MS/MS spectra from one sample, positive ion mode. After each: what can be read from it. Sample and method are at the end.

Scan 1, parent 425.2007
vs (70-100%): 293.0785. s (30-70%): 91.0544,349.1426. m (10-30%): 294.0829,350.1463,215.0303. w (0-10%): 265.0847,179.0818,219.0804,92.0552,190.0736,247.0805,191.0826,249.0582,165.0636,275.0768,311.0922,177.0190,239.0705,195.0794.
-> Ion formula probably C25H29O6+. A better scan would help confirm this. Retention time: 3.6 min.
Peak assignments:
- m/z 91.0544 C7H7+
- m/z 219.0804 C16H11O+
- m/z 265.0847 C17H13O3+
- m/z 293.0785 C18H13O4+
- m/z 349.1426 C22H21O4+ (C3H8O2 lost)

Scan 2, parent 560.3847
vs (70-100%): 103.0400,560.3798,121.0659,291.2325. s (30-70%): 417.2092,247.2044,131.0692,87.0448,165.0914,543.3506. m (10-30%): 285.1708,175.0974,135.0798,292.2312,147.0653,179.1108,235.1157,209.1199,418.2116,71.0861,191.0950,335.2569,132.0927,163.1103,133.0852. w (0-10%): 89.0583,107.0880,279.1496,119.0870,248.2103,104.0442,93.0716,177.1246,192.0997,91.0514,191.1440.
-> [M+NH4]+ of C29H50O9; a weak lead is CCCCCCCCCc1ccc(OCCOCCOCCOCCOCCOCCOCC(=O)O)cc1 or something close to it. A better scan would help confirm this. Retention time: 4.1 min.
Candidates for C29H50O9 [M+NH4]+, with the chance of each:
- 0.21 CCCCCCCCCc1ccc(OCCOCCOCCOCCOCCOCCOCC(=O)O)cc1
- 0.08 CCC(C)CCC(CC)c1ccc(OCCOCCOCCOCCOCCOCCOCC(=O)O)cc1
- 0.71 something else
Peak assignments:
- m/z 71.0861 C5H11+
- m/z 87.0448 C4H7O2+
- m/z 89.0583 C4H9O2+
- m/z 93.0716 C7H9+
- m/z 103.0400 C4H7O3+
- m/z 119.0870 C9H11+
- m/z 121.0659 C8H9O+
- m/z 131.0692 C6H11O3+
- m/z 133.0852 C6H13O3+
- m/z 135.0798 C9H11O+
- m/z 147.0653 C6H11O4+
- m/z 163.1103 C11H15O+
- m/z 165.0914 C10H13O2+
- m/z 175.0974 C8H15O4+
- m/z 191.1440 C13H19O+
- m/z 235.1157 C10H19O6+
- m/z 247.2044 C17H27O+
- m/z 285.1708 C15H25O5+
- m/z 291.2325 C19H31O2+
- m/z 335.2569 C21H35O3+
- m/z 417.2092 C20H33O9+
- m/z 543.3506 C29H51O9+ (NH3 lost)
- m/z 560.3798 C29H54NO9+ (precursor)

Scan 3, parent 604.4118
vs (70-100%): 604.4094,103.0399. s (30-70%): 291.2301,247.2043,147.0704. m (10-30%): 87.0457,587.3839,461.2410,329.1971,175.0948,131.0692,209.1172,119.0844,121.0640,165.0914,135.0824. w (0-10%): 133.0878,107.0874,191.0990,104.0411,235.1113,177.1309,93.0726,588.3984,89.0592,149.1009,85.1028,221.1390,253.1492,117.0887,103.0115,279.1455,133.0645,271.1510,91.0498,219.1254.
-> Ion formula probably C31H58NO10+. A better scan would help confirm this. Retention time: 4.1 min.
Candidates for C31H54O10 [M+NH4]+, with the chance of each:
- 0.10 CCCCCCCCCc1ccc(OCCOCCOCCOCCOCCOCCOCCOCC(=O)O)cc1
- 0.90 something else
Peak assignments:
- m/z 85.1028 C6H13+
- m/z 87.0457 C4H7O2+
- m/z 89.0592 C4H9O2+
- m/z 103.0399 C4H7O3+
- m/z 107.0874 C8H11+
- m/z 119.0844 C9H11+
- m/z 121.0640 C8H9O+
- m/z 131.0692 C6H11O3+
- m/z 133.0645 C9H9O+
- m/z 165.0914 C10H13O2+
- m/z 175.0948 C8H15O4+
- m/z 209.1172 C12H17O3+
- m/z 221.1390 C10H21O5+
- m/z 235.1113 C17H15O+
- m/z 247.2043 C17H27O+
- m/z 279.1455 C12H23O7+
- m/z 291.2301 C19H31O2+
- m/z 329.1971 C17H29O6+
- m/z 461.2410 C22H37O10+
- m/z 587.3839 C31H55O10+ (NH3 lost)
- m/z 604.4094 C31H58NO10+ (precursor)

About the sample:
Instrument: Maxis II HD Bruker q-TOF
Run type: standard
Material: 2,3-dihydroxybenzoic acid
Dataset: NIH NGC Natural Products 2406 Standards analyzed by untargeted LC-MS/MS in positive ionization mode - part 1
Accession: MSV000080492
